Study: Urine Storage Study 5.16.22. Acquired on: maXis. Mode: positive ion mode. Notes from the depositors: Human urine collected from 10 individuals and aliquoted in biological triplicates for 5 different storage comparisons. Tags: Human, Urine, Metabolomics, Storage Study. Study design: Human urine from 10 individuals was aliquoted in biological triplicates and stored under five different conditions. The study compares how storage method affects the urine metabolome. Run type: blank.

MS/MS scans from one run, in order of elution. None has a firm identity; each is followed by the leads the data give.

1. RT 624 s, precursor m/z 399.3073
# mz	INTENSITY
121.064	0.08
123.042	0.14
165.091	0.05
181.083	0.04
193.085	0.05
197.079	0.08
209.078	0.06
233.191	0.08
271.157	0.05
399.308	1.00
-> Formula: undetermined. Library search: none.

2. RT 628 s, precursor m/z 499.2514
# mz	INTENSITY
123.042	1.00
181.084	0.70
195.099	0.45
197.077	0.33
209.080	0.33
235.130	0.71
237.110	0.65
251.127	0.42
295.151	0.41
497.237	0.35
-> Formula candidates: C23H40NaO10+ 0.12. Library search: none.

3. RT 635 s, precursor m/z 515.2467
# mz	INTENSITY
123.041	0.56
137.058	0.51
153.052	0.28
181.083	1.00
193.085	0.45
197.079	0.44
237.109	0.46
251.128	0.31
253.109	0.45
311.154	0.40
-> Best ion formula, uncertain: C21H35N6O9+. This spectrum alone may not be enough to confirm it. Confidence 0.75.
Peaks:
  193.085 = C11H13O3+
  311.154 = C10H23N4O7+
